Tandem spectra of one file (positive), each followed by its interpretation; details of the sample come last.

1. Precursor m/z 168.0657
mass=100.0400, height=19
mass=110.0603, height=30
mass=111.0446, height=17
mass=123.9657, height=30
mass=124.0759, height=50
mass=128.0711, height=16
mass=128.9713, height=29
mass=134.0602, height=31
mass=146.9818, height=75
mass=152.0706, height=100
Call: Ion formula probably C8H10NO3+. RT 4.2 min.

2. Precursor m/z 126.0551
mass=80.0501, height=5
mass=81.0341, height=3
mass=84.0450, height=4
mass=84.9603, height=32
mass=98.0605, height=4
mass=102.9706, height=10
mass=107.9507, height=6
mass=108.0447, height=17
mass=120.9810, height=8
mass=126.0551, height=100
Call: Ion formula C6H8NO2+; adduct and structure open. RT 4.2 min.

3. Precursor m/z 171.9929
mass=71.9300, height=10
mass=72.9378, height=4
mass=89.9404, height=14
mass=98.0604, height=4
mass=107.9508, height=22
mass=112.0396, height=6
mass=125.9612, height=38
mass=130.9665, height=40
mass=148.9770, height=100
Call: Reads as inorganic or metal-containing ion. RT 4.0 min.

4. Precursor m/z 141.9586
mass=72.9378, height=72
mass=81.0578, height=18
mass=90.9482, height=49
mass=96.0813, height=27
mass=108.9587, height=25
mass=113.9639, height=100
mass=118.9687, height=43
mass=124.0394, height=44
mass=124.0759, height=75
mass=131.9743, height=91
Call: Reads as inorganic or metal-containing ion. RT 4.5 min.

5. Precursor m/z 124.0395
mass=80.0501, height=3 C5H6N+ (loss of CO2)
mass=81.0533, height=2
mass=82.0658, height=1
mass=83.0497, height=2
mass=96.0448, height=10 C5H6NO+ (loss of CO)
mass=96.0812, height=1
mass=101.0312, height=1
mass=110.0364, height=1
mass=112.0396, height=25
mass=124.0395, height=100 C6H6NO2+ (precursor)
Call: Likely formula C6H5NO2 ([M+H]+, ion C6H6NO2+). A better scan would help confirm this. RT 4.0 min.
Candidates for C6H5NO2 [M+H]+, with the chance of each: nicotinic acid, O=C(O)c1cccnc1, p=41%; Isonicotinic acid, O=C(O)c1ccncc1, p=4%; none of these, p=55%

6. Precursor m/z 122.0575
mass=70.0132, height=6
mass=79.0184, height=26 C5H3O+ (loss of C2H5N)
mass=79.0548, height=41 C6H7+ (loss of HNCO)
mass=88.0236, height=13
mass=94.0656, height=9 C6H8N+ (loss of CO)
mass=95.0497, height=8 C6H7O+ (loss of HCN)
mass=97.0080, height=38
mass=105.0339, height=67 C7H5O+ (loss of NH3)
mass=105.0702, height=17
mass=122.0601, height=100 C7H8NO+ (precursor)
Call: Likely formula C7H7NO ([M+H]+, ion C7H8NO+). RT 4.4 min.
Candidates for C7H7NO [M+H]+, with the chance of each: Benzamide, NC(=O)c1ccccc1, p=12%; none of these, p=88%

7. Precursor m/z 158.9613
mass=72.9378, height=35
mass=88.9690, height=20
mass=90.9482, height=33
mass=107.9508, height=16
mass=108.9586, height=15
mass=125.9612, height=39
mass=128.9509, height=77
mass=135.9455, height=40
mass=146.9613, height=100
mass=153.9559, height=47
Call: Reads as inorganic or metal-containing ion. RT 4.5 min.

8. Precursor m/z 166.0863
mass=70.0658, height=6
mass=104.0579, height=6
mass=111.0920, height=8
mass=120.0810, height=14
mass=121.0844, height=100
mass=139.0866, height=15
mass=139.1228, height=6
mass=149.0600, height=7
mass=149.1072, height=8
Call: Likely formula C9H11NO2 ([M+H]+, ion C9H12NO2+). Much of the strong signal is not assigned to this ion. RT 3.9 min.

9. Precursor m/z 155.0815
mass=70.0658, height=15 C4H8N+ (loss of C3H3NO2)
mass=72.9378, height=11
mass=82.0657, height=6 C5H8N+ (loss of C2H3NO2)
mass=90.9482, height=6
mass=111.0556, height=9 C5H7N2O+ (loss of C2H4O)
mass=113.9639, height=14
mass=127.0866, height=11 C6H11N2O+ (loss of CO)
mass=131.9743, height=10
mass=137.0708, height=22 C7H9N2O+ (loss of H2O)
mass=155.0813, height=100 C7H11N2O2+ (precursor)
Call: Likely formula C7H10N2O2 ([M+H]+, ion C7H11N2O2+). RT 4.3 min.

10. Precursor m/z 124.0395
mass=80.0501, height=3 C5H6N+ (loss of CO2)
mass=81.0533, height=2
mass=96.0448, height=9 C5H6NO+ (loss of CO)
mass=96.0812, height=3
mass=112.0395, height=33
mass=124.0394, height=100 C6H6NO2+ (precursor)
Call: Likely formula C6H5NO2 ([M+H]+, ion C6H6NO2+). RT 4.4 min.

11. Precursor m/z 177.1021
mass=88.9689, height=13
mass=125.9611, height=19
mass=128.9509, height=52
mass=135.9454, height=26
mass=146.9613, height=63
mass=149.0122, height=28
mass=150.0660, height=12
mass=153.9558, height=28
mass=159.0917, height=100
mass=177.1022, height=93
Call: Ion formula probably C10H13N2O+. This ion alone may not settle the call. Much of the strong signal is not assigned to this ion. RT 4.3 min.

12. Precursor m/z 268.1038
mass=91.0547, height=6 C7H7+
mass=105.0703, height=5
mass=120.0810, height=32 C8H10N+
mass=132.0809, height=10
mass=136.0618, height=100 C5H6N5+
mass=144.0808, height=10
mass=162.0913, height=15
mass=166.0862, height=18
mass=208.0968, height=7
mass=222.1124, height=37
Call: Likely formula C10H13N5O4 ([M+H]+, ion C10H14N5O4+). RT 4.4 min.
Candidates for C10H13N5O4 [M+H]+, with the chance of each: Adenosine, Nc1ncnc2c1ncn2C1OC(CO)C(O)C1O, p=10%; 2-(hydroxymethyl)-5-(2-imino-1H-purin-9-yl)oxolane-3,4-diol, N=c1nc2c(c[nH]1)ncn2C1OC(CO)C(O)C1O, p=5%; none of these, p=85%

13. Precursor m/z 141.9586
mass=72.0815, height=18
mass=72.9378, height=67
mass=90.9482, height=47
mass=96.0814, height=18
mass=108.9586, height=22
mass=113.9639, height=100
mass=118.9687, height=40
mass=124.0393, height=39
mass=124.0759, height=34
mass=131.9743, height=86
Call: Reads as inorganic or metal-containing ion. RT 4.1 min.

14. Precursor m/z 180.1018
mass=94.0655, height=44 C6H8N+ (loss of C4H6O2)
mass=105.0703, height=100 C8H9+ (loss of C2H5NO2)
mass=122.0601, height=61 C7H8NO+ (loss of C3H6O)
mass=136.0759, height=38 C8H10NO+ (loss of C2H4O)
mass=137.0715, height=24
mass=140.0706, height=43 C7H10NO2+ (loss of C3H4)
mass=154.0859, height=32 C8H12NO2+ (loss of C2H2)
mass=164.0165, height=49
mass=164.0704, height=89 C9H10NO2+ (loss of CH4)
mass=164.1072, height=49
Call: Likely formula C10H13NO2 ([M+H]+, ion C10H14NO2+). RT 4.3 min.

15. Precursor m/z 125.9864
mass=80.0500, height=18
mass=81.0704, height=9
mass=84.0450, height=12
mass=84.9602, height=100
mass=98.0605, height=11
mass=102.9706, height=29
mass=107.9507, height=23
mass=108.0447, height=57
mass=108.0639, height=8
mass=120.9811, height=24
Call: Probably not a sample metabolite as such: calcium adduct ion, CaC3H4NO2+. RT 4.0 min.

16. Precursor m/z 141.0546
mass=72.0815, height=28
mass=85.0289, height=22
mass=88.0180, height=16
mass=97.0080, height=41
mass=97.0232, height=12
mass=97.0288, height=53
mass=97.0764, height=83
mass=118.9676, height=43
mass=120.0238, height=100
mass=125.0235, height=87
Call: Likely formula C7H8O3 ([M+H]+, ion C7H9O3+). Much of the strong signal is not assigned to this ion. RT 4.1 min.

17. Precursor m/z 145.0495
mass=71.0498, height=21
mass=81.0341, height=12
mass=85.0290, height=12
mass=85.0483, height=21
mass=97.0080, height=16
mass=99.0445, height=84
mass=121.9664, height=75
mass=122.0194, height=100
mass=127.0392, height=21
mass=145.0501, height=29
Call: Ion formula C6H9O4+; adduct and structure open. A better scan would help confirm this. RT 4.3 min.

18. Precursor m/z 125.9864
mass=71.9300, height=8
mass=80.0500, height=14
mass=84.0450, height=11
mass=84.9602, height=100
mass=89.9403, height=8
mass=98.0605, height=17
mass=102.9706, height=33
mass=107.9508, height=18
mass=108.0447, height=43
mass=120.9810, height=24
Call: Probably not a sample metabolite as such: calcium adduct ion, CaC3H4NO2+. RT 4.4 min.

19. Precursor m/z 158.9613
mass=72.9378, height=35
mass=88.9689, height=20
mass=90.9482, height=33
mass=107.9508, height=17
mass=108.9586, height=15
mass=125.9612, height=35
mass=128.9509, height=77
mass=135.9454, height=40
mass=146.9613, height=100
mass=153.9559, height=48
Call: Reads as inorganic or metal-containing ion. RT 4.1 min.

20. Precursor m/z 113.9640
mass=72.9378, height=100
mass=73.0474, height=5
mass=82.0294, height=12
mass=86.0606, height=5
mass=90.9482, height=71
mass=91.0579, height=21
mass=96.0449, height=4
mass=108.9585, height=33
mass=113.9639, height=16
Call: Probably not a sample metabolite as such: iron adduct ion, FeC2H4NO+. RT 4.1 min.

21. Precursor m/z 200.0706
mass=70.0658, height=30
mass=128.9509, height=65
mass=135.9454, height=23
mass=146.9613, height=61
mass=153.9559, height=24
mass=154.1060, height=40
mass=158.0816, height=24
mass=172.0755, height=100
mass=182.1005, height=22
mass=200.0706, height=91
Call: Likely formula C12H9NO2 ([M+H]+, ion C12H10NO2+). RT 4.3 min.

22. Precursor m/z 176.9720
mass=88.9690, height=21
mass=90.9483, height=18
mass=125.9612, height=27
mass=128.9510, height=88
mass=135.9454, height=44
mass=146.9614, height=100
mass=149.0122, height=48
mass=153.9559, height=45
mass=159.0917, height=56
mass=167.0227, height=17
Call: Reads as inorganic or metal-containing ion. RT 4.6 min.

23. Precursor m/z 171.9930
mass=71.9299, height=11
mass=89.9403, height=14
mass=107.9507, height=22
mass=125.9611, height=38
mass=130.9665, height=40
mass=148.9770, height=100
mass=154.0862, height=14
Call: Reads as inorganic or metal-containing ion. RT 4.4 min.

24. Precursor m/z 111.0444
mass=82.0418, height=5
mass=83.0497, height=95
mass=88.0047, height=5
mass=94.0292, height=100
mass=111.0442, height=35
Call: Ion formula probably C6H7O2+. A better scan would help confirm this. RT 4.2 min.

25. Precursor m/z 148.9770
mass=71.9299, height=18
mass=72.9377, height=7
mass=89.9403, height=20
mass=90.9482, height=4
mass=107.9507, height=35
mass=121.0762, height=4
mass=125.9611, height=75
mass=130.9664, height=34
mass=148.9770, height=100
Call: Reads as inorganic or metal-containing ion. RT 4.2 min.

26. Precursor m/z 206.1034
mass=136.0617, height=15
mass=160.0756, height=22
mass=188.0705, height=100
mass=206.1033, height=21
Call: Small ions: 160.0756 C10H10NO+, 136.0617 C5H6N5+. No formula scored well. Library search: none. RT 4.0 min.

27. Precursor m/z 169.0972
mass=70.0658, height=67 C4H8N+ (loss of C4H5NO2)
mass=85.0766, height=54 C4H9N2+ (loss of C4H4O2)
mass=98.0605, height=20 C5H8NO+ (loss of C3H5NO)
mass=123.0554, height=93 C6H7N2O+ (loss of C2H6O)
mass=137.0344, height=20
mass=137.0789, height=15
mass=151.0501, height=15
mass=151.0852, height=27
mass=151.1229, height=63
mass=169.0971, height=100 C8H13N2O2+ (precursor)
Call: Likely formula C8H12N2O2 ([M+H]+, ion C8H13N2O2+). RT 4.1 min.
Candidates for C8H12N2O2 [M+H]+, with the chance of each: Cyclo(-Ala-Pro), CC1N=C(O)C2CCCN2C1=O, p=37%; 3-cyclopropyl-1,4-diazepane-2,5-dione, O=C1CCNC(=O)C(C2CC2)N1, p=3%; none of these, p=60%

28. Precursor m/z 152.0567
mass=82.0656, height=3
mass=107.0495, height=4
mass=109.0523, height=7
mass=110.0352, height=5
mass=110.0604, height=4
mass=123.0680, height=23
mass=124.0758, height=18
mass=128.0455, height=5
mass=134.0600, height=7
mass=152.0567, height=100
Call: Ion formula C5H6N5O+; adduct and structure open. RT 4.3 min.

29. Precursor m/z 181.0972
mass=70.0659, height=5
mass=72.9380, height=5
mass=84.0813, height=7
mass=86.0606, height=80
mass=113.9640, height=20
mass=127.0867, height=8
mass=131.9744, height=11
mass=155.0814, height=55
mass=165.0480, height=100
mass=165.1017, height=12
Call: Ion formula C9H13N2O2+; adduct and structure open. A better scan would help confirm this. RT 4.1 min.

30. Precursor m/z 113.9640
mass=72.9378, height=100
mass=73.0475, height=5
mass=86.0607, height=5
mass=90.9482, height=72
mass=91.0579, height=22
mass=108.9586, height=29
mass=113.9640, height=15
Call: Probably not a sample metabolite as such: iron adduct ion, FeC2H4NO+. RT 4.5 min.

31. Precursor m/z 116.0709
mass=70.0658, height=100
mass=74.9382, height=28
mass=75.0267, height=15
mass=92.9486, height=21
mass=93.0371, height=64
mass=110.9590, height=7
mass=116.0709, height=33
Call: [M+H]+ of C5H9NO2, probably Proline, O=C(O)C1CCCN1. RT 4.5 min.

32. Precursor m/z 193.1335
mass=105.0701, height=3 C8H9+ (loss of C3H8N2O)
mass=123.0551, height=2 C6H7N2O+ (loss of C5H10)
mass=135.0917, height=13 C8H11N2+ (loss of C3H6O)
mass=136.0993, height=3 C8H12N2+•
mass=148.1118, height=2 C10H14N+ (loss of CH3NO)
mass=164.9845, height=3
mass=165.1020, height=2 C9H13N2O+ (loss of C2H4)
mass=175.0869, height=11
mass=175.1224, height=2 C11H15N2+ (loss of H2O)
mass=193.1336, height=100 C11H17N2O+ (precursor)
Call: Likely formula C11H16N2O ([M+H]+, ion C11H17N2O+). RT 4.3 min.

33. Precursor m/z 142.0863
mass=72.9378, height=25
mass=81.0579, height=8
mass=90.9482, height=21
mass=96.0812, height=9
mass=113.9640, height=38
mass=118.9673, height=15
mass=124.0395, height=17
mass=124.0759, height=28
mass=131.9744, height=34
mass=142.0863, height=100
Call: Ion formula probably C7H12NO2+. Much of the strong signal is not assigned to this ion. RT 4.5 min.

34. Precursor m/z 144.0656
mass=84.0450, height=100 C4H6NO+ (loss of C2H4O2)
mass=84.9603, height=23
mass=85.0289, height=9 C4H5O2+ (loss of C2H5NO)
mass=98.0605, height=8 C5H8NO+ (loss of CH2O2)
mass=102.9706, height=7
mass=113.0297, height=8
mass=116.9722, height=13
mass=120.9810, height=6
mass=126.0373, height=8
mass=144.0657, height=22 C6H10NO3+ (precursor)
Call: Ion formula C6H10NO3+; adduct and structure open. A better scan would help confirm this. RT 4.1 min.

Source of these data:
MS platform: Q Exactive
Extract: methanol
Run type: medium control
Medium: YMS
Project: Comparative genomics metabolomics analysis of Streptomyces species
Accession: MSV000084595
